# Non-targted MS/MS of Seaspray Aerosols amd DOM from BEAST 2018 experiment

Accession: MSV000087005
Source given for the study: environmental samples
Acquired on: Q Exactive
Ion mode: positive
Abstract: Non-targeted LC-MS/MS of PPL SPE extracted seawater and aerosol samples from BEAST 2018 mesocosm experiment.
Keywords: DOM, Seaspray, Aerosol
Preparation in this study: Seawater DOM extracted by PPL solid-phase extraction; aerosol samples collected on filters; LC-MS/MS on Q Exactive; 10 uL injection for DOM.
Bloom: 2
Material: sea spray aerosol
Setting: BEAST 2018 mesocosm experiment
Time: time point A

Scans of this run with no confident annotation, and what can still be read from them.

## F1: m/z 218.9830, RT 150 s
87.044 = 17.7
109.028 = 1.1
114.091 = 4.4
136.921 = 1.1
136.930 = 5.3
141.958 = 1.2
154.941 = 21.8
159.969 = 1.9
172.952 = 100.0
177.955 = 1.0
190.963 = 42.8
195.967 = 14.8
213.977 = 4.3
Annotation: Likely inorganic or metal-containing ion.

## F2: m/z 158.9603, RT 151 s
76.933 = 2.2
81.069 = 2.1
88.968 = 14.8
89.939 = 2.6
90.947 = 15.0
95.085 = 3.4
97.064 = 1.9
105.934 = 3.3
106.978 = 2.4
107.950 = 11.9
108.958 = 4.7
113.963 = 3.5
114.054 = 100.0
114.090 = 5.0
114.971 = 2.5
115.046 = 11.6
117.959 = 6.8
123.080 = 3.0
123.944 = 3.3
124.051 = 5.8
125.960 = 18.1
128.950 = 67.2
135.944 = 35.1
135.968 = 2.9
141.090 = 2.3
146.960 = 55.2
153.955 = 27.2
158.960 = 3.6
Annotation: Likely inorganic or metal-containing ion.

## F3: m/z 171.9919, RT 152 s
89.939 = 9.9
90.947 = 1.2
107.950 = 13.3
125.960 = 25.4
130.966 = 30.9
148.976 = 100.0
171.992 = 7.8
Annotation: Likely inorganic or metal-containing ion.

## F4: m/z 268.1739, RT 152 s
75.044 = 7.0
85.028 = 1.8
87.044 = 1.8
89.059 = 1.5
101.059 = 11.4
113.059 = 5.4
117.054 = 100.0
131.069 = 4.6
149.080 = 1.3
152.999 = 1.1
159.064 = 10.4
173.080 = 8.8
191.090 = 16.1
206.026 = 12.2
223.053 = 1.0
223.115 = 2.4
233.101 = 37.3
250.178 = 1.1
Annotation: Likely formula C11H22O6 ([M+NH4]+, ion C11H26NO6+).
Peak formulas, by exact mass: 75.044: C3H7O2+; 101.059: C5H9O2+; 113.059: C6H9O2+; 117.054: C5H9O3+; 131.069: C6H11O3+; 173.080: C8H13O4+; 191.090: C8H15O5+

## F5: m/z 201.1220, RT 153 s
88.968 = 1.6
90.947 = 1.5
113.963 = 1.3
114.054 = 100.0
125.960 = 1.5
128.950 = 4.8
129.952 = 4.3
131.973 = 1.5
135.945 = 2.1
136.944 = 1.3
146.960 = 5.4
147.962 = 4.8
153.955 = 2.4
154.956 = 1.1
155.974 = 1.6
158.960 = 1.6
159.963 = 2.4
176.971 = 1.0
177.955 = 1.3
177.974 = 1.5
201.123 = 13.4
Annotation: Tentatively dimorpholin-4-ylmethanone, O=C(N1CCOCC1)N1CCOCC1 (C9H16N2O3, [M+H]+).
Possible structures for C9H16N2O3 [M+H]+ (probability): dimorpholin-4-ylmethanone, O=C(N1CCOCC1)N1CCOCC1: 60%; other: 40%
Peak formulas, by exact mass: 114.054: C5H8NO2+; 201.123: C9H17N2O3+ precursor

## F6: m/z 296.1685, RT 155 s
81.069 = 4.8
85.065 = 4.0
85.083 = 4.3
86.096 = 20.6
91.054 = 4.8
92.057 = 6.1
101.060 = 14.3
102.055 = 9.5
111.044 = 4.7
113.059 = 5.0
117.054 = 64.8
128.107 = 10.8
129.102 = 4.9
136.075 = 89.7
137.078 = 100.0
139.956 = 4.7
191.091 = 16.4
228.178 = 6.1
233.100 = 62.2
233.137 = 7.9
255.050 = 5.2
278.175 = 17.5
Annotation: Best ion formula, uncertain: C12H26NO7+. A better scan would help confirm this.
Peak formulas, by exact mass: 81.069: C6H9+; 85.065: C5H9O+; 91.054: C7H7+; 101.060: C5H9O2+; 111.044: C6H7O2+; 113.059: C6H9O2+; 117.054: C5H9O3+; 191.091: C8H15O5+; 233.100: C10H17O6+; 233.137: C11H21O5+

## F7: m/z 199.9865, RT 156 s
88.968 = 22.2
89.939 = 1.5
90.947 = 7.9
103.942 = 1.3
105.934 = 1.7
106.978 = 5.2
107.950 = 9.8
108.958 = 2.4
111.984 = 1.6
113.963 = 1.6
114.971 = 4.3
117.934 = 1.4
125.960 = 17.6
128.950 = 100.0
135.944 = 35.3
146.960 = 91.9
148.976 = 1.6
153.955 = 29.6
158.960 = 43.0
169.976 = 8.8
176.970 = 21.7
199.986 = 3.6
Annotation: Likely inorganic or metal-containing ion.

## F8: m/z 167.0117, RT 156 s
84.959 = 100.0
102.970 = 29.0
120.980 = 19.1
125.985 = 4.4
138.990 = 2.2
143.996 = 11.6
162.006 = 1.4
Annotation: Likely inorganic or metal-containing ion.

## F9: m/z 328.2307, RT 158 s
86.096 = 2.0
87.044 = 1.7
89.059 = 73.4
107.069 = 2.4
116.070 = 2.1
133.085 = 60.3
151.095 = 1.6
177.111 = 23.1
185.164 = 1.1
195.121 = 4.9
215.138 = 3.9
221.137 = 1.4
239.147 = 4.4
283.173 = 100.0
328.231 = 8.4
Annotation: Tentatively CCOCCOCCOCCOCCOCCOCCO (C14H30O7, [M+NH4]+). Likely class: Organooxygen compounds.
Possible structures for C14H30O7 [M+NH4]+ (probability): CCOCCOCCOCCOCCOCCOCCO: 63%; other: 37%
Peak formulas, by exact mass: 89.059: C4H9O2+; 133.085: C6H13O3+; 177.111: C8H17O4+; 195.121: C8H19O5+; 239.147: C10H23O6+; 283.173: C12H27O7+; 328.231: C14H34NO7+ precursor

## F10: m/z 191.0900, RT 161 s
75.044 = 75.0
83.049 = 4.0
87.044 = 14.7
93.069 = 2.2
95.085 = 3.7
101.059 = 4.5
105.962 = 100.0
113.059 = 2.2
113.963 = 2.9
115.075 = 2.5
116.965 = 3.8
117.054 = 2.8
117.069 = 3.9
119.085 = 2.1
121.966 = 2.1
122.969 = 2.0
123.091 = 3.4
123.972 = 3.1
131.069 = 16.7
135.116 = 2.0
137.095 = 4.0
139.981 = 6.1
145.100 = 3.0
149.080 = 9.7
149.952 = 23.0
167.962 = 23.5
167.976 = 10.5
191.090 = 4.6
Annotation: The ion is C8H15O5+. Possibly formed in the source. Much of the strong signal is not assigned to this ion.

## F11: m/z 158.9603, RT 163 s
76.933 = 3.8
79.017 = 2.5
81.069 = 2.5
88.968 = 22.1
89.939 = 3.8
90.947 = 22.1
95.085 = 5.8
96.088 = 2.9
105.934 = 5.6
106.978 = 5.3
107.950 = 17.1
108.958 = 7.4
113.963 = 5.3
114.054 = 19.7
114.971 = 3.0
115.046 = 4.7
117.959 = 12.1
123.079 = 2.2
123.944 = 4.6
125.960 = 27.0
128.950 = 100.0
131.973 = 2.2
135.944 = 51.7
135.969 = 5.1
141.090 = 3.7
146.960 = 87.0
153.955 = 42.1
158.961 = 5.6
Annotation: Likely inorganic or metal-containing ion.

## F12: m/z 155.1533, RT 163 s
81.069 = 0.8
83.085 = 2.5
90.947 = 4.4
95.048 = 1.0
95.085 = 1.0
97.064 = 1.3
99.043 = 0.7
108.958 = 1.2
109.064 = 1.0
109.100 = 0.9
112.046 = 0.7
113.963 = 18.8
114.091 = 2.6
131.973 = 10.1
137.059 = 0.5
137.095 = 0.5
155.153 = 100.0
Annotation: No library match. No confident formula. Small ions: 95.085 C7H11+, 83.085 C6H11+.

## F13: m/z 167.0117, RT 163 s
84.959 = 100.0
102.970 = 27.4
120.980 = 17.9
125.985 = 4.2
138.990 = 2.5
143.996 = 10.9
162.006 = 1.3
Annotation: Likely inorganic or metal-containing ion.

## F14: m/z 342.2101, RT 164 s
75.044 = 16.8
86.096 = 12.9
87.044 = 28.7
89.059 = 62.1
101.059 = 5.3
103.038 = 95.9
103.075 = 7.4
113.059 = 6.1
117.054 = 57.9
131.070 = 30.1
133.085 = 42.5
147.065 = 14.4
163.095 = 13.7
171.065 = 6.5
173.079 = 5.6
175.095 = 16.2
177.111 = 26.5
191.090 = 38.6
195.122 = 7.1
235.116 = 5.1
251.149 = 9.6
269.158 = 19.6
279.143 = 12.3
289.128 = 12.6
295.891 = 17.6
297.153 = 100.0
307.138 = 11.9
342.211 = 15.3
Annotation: Best ion formula, uncertain: C14H32NO8+.
Peak formulas, by exact mass: 75.044: C3H7O2+; 87.044: C4H7O2+; 89.059: C4H9O2+; 101.059: C5H9O2+; 103.038: C4H7O3+; 103.075: C5H11O2+; 113.059: C6H9O2+; 117.054: C5H9O3+; 131.070: C6H11O3+; 133.085: C6H13O3+; 147.065: C6H11O4+; 163.095: C7H15O4+; 171.065: C8H11O4+; 173.079: C8H13O4+; 175.095: C8H15O4+; 177.111: C8H17O4+; 195.122: C8H19O5+; 269.158: C11H25O7+; 297.153: C12H25O8+; 342.211: C14H32NO8+ precursor

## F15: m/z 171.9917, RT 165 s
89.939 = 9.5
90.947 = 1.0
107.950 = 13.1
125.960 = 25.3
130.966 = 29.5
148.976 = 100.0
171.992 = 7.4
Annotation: Likely inorganic or metal-containing ion.

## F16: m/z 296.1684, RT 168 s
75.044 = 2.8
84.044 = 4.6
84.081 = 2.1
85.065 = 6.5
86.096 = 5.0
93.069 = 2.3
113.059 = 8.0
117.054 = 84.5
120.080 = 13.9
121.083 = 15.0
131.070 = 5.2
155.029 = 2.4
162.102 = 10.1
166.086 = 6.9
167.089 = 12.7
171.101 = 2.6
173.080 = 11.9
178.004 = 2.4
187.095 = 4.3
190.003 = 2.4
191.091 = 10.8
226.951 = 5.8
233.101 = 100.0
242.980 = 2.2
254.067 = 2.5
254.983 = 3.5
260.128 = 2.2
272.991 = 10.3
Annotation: Likely formula C12H22O7 ([M+NH4]+, ion C12H26NO7+).
Peak formulas, by exact mass: 85.065: C5H9O+; 113.059: C6H9O2+; 117.054: C5H9O3+; 131.070: C6H11O3+; 187.095: C9H15O4+; 191.091: C8H15O5+; 233.101: C10H17O6+

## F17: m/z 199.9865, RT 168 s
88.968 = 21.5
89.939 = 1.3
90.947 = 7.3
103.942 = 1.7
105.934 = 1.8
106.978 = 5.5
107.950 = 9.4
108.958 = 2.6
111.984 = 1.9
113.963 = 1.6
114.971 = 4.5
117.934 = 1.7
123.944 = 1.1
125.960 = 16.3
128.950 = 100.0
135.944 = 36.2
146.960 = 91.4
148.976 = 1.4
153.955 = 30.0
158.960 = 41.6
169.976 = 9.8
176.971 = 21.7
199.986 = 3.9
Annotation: Likely inorganic or metal-containing ion.

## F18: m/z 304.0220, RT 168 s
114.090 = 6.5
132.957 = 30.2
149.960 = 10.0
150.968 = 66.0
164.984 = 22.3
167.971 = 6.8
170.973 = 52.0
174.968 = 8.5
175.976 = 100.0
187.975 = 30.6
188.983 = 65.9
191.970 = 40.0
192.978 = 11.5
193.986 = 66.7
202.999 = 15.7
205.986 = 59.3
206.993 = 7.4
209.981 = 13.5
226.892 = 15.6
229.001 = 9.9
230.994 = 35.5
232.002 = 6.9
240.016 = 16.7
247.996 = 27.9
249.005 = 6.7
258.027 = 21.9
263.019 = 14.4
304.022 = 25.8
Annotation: Likely inorganic or metal-containing ion.

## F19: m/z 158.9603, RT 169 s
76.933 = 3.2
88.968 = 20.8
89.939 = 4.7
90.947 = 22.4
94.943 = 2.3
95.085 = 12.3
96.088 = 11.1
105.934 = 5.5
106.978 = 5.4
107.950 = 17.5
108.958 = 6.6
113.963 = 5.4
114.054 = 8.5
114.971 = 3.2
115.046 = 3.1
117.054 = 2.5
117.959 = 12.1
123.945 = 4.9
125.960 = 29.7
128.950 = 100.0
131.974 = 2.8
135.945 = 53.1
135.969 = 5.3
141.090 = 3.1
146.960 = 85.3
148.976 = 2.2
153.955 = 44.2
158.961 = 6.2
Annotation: Likely inorganic or metal-containing ion.
